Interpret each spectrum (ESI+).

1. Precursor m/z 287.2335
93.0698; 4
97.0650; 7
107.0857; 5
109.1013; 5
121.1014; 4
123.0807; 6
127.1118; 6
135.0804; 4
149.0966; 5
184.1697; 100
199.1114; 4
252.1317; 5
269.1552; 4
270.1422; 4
[M+H]+ of C15H30N2O3; a weak lead is carboxymethyl-dimethyl-[3-(octanoylamino)propyl]azanium, CCCCCCCC(=O)NCCC[N+](C)(C)CC(=O)[O-] or something close to it. Likely class: Carboxylic acids and derivatives. Elutes at 5.5 min.
Ranked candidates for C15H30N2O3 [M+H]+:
- carboxymethyl-dimethyl-[3-(octanoylamino)propyl]azanium, CCCCCCCC(=O)NCCC[N+](C)(C)CC(=O)[O-] 37%
- none of these 63%

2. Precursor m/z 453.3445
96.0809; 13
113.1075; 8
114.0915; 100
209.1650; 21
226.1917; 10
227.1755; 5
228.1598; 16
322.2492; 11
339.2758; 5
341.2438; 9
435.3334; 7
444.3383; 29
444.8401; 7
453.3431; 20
Tentatively O=C1CCCCCNC(=O)CCCCCNC(=O)CCCCCNC(=O)CCCCCN1 (C24H44N4O4, [M+H]+). Elutes at 5.6 min.
Ranked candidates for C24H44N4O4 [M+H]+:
- O=C1CCCCCNC(=O)CCCCCNC(=O)CCCCCNC(=O)CCCCCN1 55%
- none of these 45%

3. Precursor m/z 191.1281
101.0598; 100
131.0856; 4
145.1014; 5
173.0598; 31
Ion C9H19O4+, likely [M+H]+ of C9H18O4; structure open. Elutes at 5.6 min.
Ranked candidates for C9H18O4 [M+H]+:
- 1-(1-methoxypropan-2-yloxy)propan-2-yl acetate, COCC(C)OCC(C)OC(C)=O 11%
- none of these 89%

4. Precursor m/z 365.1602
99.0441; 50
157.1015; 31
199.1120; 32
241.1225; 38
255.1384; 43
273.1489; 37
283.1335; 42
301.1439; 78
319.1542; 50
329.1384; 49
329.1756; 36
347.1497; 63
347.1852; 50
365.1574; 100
Assigned ions: 347.1497 C19H23O6+, 319.1542 C18H23O5+, 301.1439 C18H21O4+, 99.0441 C5H7O2+. Ion C19H25O7+, likely [M+H]+ of C19H24O7; structure open. Elutes at 5.7 min.

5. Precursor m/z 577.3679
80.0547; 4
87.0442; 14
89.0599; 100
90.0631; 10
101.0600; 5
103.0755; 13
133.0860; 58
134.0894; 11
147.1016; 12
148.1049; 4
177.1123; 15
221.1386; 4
Fragments with one fitting formula: 147.1016 C7H15O3+, 133.0860 C6H13O3+, 103.0755 C5H11O2+, 101.0600 C5H9O2+, 89.0599 C4H9O2+, 87.0442 C4H7O2+. Possible markers: 133.0860 (polyethylene glycol unit), 89.0599 (polyethylene glycol unit). Elutes at 5.8 min.

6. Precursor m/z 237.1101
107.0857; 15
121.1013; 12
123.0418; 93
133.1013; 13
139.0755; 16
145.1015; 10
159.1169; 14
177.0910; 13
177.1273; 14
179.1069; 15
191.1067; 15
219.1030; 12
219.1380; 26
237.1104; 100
Ion C11H18NaO4+, likely [M+Na]+ of C11H18O4; structure open. Another ion of the same compound would help confirm this. Elutes at 5.9 min.

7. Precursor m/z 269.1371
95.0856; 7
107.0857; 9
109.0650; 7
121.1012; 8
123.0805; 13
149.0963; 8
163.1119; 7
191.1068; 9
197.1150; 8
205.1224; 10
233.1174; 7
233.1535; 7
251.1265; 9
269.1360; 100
Tentative composition C12H22NaO5+. Another ion of the same compound would help confirm this. Elutes at 6.1 min.

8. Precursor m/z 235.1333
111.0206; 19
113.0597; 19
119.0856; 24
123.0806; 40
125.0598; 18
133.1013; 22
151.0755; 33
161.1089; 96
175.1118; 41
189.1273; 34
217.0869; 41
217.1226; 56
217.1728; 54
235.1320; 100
Peaks explained: 217.1226 C14H17O2+, 175.1118 C12H15O+, 123.0806 C8H11O+. Composition C14H19O3+; not identified further. Elutes at 6.2 min.

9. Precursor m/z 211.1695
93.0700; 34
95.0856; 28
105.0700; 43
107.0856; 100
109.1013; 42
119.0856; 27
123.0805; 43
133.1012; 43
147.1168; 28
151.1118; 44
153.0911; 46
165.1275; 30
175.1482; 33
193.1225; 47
Ion C13H23O2+, likely [M+H]+ of C13H22O2; structure open. Elutes at 6.2 min.

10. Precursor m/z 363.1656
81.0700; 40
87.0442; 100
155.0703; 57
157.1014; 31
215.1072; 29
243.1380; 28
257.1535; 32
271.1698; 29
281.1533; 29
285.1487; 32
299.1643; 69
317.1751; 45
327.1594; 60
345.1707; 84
[M+H]+ of C16H26O9; a weak lead is CC(O)CC(=O)OC(C)CC(=O)OC(C)CC(=O)OC(C)CC(=O)O or something close to it. Elutes at 6.3 min.
Ranked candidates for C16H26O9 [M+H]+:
- CC(O)CC(=O)OC(C)CC(=O)OC(C)CC(=O)OC(C)CC(=O)O 35%
- none of these 65%

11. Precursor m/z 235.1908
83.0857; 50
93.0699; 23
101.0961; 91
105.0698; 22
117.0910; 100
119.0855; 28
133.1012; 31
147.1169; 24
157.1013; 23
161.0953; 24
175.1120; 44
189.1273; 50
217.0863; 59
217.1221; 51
Ion C12H27O4+, likely [M+H]+ of C12H26O4; structure open. Elutes at 6.4 min.

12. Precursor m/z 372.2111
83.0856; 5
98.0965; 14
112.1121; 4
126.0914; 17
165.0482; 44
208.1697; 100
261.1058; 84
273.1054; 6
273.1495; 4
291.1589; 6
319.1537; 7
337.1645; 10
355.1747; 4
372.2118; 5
Ranked ion formulas (unconfirmed): C21H30N3OS+ (score 0.46, explains 73%). Fragments with one fitting formula: 126.0914 C7H12NO+, 98.0965 C6H12N+, 83.0856 C6H11+. Elutes at 6.5 min.

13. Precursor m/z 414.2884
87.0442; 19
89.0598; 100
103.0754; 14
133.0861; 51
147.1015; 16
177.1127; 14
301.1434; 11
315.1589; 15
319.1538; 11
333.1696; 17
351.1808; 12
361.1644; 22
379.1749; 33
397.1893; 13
Fragments with one fitting formula: 147.1015 C7H15O3+, 133.0861 C6H13O3+, 103.0754 C5H11O2+, 89.0598 C4H9O2+, 87.0442 C4H7O2+. Possible markers: 133.0861 (polyethylene glycol unit), 89.0598 (polyethylene glycol unit). Elutes at 6.6 min.

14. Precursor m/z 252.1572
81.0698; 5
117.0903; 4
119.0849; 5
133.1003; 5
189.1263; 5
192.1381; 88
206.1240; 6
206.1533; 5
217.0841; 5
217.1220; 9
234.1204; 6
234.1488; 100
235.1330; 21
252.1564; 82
Composition C12H23NNaO3+; not identified further. Another ion of the same compound would help confirm this. Elutes at 6.7 min.

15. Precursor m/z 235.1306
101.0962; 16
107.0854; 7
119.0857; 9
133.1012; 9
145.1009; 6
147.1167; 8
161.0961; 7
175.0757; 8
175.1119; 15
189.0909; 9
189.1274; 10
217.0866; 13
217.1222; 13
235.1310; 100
Ion C12H20NaO3+, likely [M+Na]+ of C12H20O3; structure open. Elutes at 6.8 min.

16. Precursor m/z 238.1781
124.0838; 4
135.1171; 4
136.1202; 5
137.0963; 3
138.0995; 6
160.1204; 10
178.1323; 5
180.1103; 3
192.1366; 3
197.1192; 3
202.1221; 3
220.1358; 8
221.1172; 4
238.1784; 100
Composition C12H25NNaO2+; not identified further. Another ion of the same compound would help confirm this. Elutes at 6.8 min.

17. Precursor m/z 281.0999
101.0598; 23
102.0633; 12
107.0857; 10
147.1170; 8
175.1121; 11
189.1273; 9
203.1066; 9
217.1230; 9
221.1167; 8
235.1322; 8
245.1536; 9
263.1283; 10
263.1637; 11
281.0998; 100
Ion C12H18NaO6+, likely [M+Na]+ of C12H18O6; structure open. Another ion of the same compound would help confirm this. Elutes at 6.9 min.

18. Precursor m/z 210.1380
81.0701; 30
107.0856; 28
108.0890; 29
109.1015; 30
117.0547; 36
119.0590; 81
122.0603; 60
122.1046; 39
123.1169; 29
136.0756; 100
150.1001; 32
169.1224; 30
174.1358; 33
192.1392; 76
Fragments with one fitting formula: 169.1224 C10H17O2+, 136.0756 C8H10NO+. Possible markers: 136.0756 (tyrosine immonium). Elutes at 6.9 min.

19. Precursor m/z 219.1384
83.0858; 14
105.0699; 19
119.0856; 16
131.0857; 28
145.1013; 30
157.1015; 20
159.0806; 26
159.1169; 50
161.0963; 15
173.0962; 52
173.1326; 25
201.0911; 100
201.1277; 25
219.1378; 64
Composition C14H19O2+; not identified further. Elutes at 7.0 min.

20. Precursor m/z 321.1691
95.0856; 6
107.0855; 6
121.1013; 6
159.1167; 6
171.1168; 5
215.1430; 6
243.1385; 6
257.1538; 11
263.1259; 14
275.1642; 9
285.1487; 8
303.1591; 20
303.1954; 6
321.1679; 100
Losses from the precursor: H2O to 303.1591, 2 H2O to 285.1487, CH2O2 to 275.1642, CH2O2 + H2O to 257.1538. Fragments with one fitting formula: 171.1168 C13H15+, 159.1167 C12H15+, 121.1013 C9H13+, 107.0855 C8H11+, 95.0856 C7H11+. Elutes at 7.0 min.

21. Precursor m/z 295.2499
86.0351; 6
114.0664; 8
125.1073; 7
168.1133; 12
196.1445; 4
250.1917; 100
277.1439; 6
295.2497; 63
Ranked ion formulas (unconfirmed): C16H31N4O+ (score 0.25, explains 77%). Losses from the precursor: C2H7N to 250.1917. Fragments with one fitting formula: 168.1133 C8H14N3O+, 125.1073 C7H13N2+, 114.0664 C4H8N3O+. Elutes at 7.1 min.

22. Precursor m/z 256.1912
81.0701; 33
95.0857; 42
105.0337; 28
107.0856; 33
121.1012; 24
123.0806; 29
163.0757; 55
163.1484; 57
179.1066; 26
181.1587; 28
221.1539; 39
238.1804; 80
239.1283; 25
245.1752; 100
Composition C14H26NO3+; not identified further. Elutes at 7.1 min.

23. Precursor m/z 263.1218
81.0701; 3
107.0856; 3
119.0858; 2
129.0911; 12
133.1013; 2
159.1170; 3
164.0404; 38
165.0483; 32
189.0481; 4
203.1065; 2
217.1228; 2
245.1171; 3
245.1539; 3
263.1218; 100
Fragments with one fitting formula: 159.1170 C12H15+, 133.1013 C10H13+, 119.0858 C9H11+, 107.0856 C8H11+, 81.0701 C6H9+. Elutes at 7.2 min.

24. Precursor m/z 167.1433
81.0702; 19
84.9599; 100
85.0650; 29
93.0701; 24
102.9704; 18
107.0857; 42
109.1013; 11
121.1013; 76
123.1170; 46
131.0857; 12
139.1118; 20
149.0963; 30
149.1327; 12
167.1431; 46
Composition C11H19O+; not identified further. Elutes at 7.4 min.
Ranked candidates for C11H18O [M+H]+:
- 2,6,6-Trimethyl-1-cyclohexene-1-acetaldehyde, CC1=C(CC=O)C(C)(C)CCC1 24%
- none of these 76%

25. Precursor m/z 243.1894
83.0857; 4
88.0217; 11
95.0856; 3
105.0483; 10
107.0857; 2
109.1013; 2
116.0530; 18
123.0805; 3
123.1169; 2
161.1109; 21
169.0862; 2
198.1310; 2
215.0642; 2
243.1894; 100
Ranked ion formulas (unconfirmed): C13H27N2S+ (score 0.68, explains 79%). The first would be C13H26N2S as [M+H]+. Losses from the precursor: C2H7N to 198.1310. Fragments with one fitting formula: 123.1169 C9H15+, 109.1013 C8H13+, 95.0856 C7H11+, 83.0857 C6H11+. Elutes at 7.4 min.

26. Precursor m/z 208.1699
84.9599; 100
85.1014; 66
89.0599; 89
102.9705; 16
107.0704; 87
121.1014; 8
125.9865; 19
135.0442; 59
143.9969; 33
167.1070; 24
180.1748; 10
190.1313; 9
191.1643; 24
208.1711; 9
Main product ions: 180.1748 C12H22N+, 121.1014 C9H13+, 85.1014 C6H13+. Tentative composition C13H22NO+. Some main peaks are unassigned, so the spectrum may be mixed. Elutes at 7.4 min.

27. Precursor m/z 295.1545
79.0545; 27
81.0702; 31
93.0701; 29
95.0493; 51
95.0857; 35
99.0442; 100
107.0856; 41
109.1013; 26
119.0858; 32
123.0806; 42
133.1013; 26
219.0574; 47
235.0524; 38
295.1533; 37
Fragment formulas: 123.0806 C8H11O+, 107.0856 C8H11+, 99.0442 C5H7O2+, 95.0493 C6H7O+. Ion C16H23O5+, likely [M+H]+ of C16H22O5; structure open. Elutes at 7.5 min.

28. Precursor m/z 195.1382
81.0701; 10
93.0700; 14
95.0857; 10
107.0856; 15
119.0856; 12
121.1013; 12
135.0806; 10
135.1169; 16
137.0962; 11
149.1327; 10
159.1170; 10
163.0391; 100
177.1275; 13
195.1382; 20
Composition C12H19O2+; not identified further. Elutes at 7.5 min.

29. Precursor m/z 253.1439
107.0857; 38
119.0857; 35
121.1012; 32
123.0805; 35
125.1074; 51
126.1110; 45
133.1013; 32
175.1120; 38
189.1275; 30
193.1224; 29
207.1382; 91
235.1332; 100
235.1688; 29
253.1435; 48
Ion C14H21O4+, likely [M+H]+ of C14H20O4; structure open. Elutes at 7.5 min.
Ranked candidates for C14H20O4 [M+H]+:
- CC(C)=CCCC1=CCC(C(=O)O)C(C(=O)O)C1 6%
- CC1CCC2CC(=O)OC3OC4(C)CCC1C23O4 5%
- Talaperoxide d, CC1(C)CCC(=O)C2(C)OOC3CC12CCC3=O 4%
- none of these 85%

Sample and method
Source given for the study: environmental samples
Instrument: Q Exactive
Preparation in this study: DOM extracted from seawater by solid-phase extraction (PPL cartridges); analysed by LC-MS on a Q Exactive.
Setting: coral reef
Material: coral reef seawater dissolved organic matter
Method: Q Exactive LC-MS
Extract: solid-phase extraction (PPL)
Project: DOM - Curacao Coral Reef
Repository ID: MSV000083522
